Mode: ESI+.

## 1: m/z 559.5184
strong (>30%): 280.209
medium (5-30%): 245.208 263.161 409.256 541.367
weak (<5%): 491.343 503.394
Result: Tentative composition C36H67N2O2+. This ion alone may not settle the call. Much of the strong signal is not assigned to this ion. Observed at 8.5 min.

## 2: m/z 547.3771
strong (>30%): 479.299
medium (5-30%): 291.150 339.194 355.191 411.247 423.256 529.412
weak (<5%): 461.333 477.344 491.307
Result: Tentative composition C36H51O4+. This ion alone may not settle the call. Much of the strong signal is not assigned to this ion. Observed at 8.4 min.

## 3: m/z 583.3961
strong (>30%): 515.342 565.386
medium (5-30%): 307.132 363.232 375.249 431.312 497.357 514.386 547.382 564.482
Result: Composition C36H55O6+; not identified further. This scan alone may not settle the call. Observed at 8.5 min.

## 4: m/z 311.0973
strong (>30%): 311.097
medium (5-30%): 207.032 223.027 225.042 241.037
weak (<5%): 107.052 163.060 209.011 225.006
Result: Likely siloxane background ion. Estimated probability 0.95. Observed at 8.5 min.

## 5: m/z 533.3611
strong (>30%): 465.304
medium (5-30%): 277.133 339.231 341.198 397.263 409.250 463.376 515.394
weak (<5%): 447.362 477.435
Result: Tentative composition C35H49O4+. This ion alone may not settle the call. Observed at 8.0 min.

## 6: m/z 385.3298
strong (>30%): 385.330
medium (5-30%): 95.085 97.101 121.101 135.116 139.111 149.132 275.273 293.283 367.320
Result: Tentatively the lipid MG 20:1 (C23H44O4, [M+H]+). Estimated probability 0.59. Observed at 7.6 min.
Peaks: 95.085 C7H11+ | 97.101 C7H13+ | 121.101 C9H13+ | 135.116 C10H15+ | 139.111 C9H15O+ | 149.132 C11H17+ | 275.273 C20H35+ | 293.283 C20H37O+ (loss of C3H8O3) | 367.320 C23H43O3+ (loss of H2O) | 385.330 precursor

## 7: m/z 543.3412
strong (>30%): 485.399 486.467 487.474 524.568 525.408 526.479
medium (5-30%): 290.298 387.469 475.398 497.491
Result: Tentative composition C31H47N2O6+. This scan alone may not settle the call. Much of the strong signal is not assigned to this ion. Observed at 7.7 min.

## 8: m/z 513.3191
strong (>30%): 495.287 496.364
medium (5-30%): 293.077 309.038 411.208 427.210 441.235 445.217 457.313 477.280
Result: Composition C31H45O6+; not identified further. This ion alone may not settle the call. Much of the strong signal is not assigned to this ion. Observed at 7.5 min.

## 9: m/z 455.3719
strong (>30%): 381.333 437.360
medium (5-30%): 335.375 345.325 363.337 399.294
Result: Tentative composition C27H51O5+. This scan alone may not settle the call. Observed at 8.2 min.

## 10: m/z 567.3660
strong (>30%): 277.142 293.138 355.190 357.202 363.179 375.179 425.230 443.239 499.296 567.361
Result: Formula: undetermined. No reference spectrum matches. Observed at 8.5 min.

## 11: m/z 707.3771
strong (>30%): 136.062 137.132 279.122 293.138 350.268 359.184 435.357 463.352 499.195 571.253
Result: Low-mass fragments fit 137.132 C10H17+, 136.062 C5H6N5+. Tentative formulas, best first: C29H59N2O17+ 0.15. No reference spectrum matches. Observed at 8.5 min.

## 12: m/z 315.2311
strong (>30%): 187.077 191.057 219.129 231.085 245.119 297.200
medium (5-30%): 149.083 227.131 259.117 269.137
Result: Tentative composition C21H31O2+. This scan alone may not settle the call. Much of the strong signal is not assigned to this ion. Observed at 8.3 min.

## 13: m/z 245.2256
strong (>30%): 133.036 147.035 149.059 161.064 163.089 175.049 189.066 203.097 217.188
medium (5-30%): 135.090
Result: Composition C18H29+; not identified further. This scan alone may not settle the call. Much of the strong signal is not assigned to this ion. Observed at 8.5 min.

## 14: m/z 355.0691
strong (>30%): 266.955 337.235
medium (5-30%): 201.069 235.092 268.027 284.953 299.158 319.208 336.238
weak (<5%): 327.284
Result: Likely siloxane background ion. This scan alone may not settle the call. Estimated probability 0.93. Observed at 8.2 min.

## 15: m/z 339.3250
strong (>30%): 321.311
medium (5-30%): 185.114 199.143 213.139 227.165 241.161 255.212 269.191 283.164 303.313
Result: Tentative composition C22H43O2+. Observed at 8.4 min.

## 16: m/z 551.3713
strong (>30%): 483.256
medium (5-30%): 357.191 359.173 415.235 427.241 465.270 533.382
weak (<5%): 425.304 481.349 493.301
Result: Tentative composition C35H51O5+. This scan alone may not settle the call. Much of the strong signal is not assigned to this ion. Observed at 7.8 min.

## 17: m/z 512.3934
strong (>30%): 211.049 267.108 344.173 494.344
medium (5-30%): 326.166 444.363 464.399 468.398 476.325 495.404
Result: Tentative composition C29H54NO6+. This scan alone may not settle the call. Observed at 8.1 min.

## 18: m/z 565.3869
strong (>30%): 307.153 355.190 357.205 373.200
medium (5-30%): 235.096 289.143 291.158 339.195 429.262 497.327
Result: Tentative composition C36H53O5+. Estimated probability 0.88. Observed at 8.5 min.
Peaks: 235.096 C13H15O4+ | 289.143 C17H21O4+ | 291.158 C17H23O4+ | 307.153 C17H23O5+ | 339.195 C22H27O3+ | 355.190 C22H27O4+ | 357.205 C22H29O4+ | 373.200 C22H29O5+ | 429.262 C26H37O5+ | 497.327 C31H45O5+ (loss of C5H8)

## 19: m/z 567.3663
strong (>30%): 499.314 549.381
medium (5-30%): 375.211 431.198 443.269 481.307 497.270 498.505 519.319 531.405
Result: Composition C35H51O6+; not identified further. This scan alone may not settle the call. Much of the strong signal is not assigned to this ion. Observed at 7.9 min.

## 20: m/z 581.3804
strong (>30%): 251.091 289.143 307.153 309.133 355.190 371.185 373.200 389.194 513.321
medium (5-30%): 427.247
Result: Tentative composition C36H53O6+. Estimated probability 0.58. Observed at 7.4 min.
Peaks: 251.091 C13H15O5+ | 289.143 C17H21O4+ | 307.153 C17H23O5+ | 309.133 C16H21O6+ | 355.190 C22H27O4+ | 371.185 C22H27O5+ | 373.200 C22H29O5+ | 389.194 C22H29O6+ | 427.247 C26H35O5+ | 513.321 C31H45O6+ (loss of C5H8)

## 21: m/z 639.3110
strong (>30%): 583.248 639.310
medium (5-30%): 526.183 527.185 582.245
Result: Neutral losses: C4H8 to 583.248. Tentative formulas, best first: C31H47N2O12+ 0.11. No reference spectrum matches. Observed at 8.1 min.

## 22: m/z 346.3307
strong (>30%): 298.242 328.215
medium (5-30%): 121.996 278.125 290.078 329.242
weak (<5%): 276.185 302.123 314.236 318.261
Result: Tentative composition C20H44NO3+. Much of the strong signal is not assigned to this ion. Observed at 8.4 min.

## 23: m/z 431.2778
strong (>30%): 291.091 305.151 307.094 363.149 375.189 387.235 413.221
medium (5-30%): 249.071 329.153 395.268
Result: Composition C26H39O5+; not identified further. This scan alone may not settle the call. Much of the strong signal is not assigned to this ion. Observed at 7.4 min.

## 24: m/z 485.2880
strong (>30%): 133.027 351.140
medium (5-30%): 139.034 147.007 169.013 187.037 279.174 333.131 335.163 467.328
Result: Tentative composition C29H41O6+. Estimated probability 0.57. Observed at 7.7 min.
Peaks: 133.027 C8H5O2+ | 169.013 C7H5O5+ | 279.174 C20H23O+

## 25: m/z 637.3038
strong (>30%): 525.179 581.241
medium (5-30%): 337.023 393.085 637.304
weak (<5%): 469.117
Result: Neutral losses: C4H8 to 581.241. Tentative formulas, best first: C29H49O15+ 0.80. If right, neutral C29H48O15, [M+H]+. If C29H49O15+: peaks explained: 581.241 C25H41O15+, 525.179 C21H33O15+, 469.117 C17H25O15+, 393.085 C11H21O15+, 337.023 C7H13O15+. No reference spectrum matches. Observed at 8.0 min.

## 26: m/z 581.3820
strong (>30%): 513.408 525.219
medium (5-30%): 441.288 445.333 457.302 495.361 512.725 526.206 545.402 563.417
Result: Tentative composition C36H53O6+. This scan alone may not settle the call. Much of the strong signal is not assigned to this ion. Observed at 8.3 min.

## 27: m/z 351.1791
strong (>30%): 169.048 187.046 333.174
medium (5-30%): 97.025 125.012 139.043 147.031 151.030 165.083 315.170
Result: Composition C19H27O6+; not identified further. This scan alone may not settle the call. Much of the strong signal is not assigned to this ion. Observed at 7.7 min.

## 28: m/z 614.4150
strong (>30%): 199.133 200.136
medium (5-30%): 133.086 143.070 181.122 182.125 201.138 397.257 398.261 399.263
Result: Tentative composition C33H58NO9+. The selected precursor is its M+2 isotope peak. Observed at 8.0 min.

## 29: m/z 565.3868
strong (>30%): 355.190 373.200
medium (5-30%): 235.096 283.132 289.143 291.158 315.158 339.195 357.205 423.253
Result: Tentative composition C36H53O5+. Estimated probability 0.88. Observed at 8.0 min.
Peaks: 235.096 C13H15O4+ | 283.132 C18H19O3+ | 289.143 C17H21O4+ | 291.158 C17H23O4+ | 315.158 C19H23O4+ | 339.195 C22H27O3+ | 355.190 C22H27O4+ | 357.205 C22H29O4+ | 373.200 C22H29O5+ | 423.253 C27H35O4+

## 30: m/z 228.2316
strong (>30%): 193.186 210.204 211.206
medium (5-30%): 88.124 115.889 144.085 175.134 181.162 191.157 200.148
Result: Tentative composition C14H30NO+. Much of the strong signal is not assigned to this ion. Observed at 7.8 min.

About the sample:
Source given for the study: soil microbial community
MS platform: LTQ Orbitrap Velos Pro
Preparation in this study: Soil extracted with MPLEx (chloroform/methanol/water); lipid layer analysed by reversed-phase LC-MS/MS (CSH C18, 34 min gradient) on an LTQ Orbitrap Velos Pro, positive mode, HCD and CID.
Sample metadata: material: arid grassland soil; time: 90 min after wet-up; method: LC-MS/MS positive mode, reversed-phase lipidomics; treatment: rewetting with water to 19% gravimetric water
Dataset: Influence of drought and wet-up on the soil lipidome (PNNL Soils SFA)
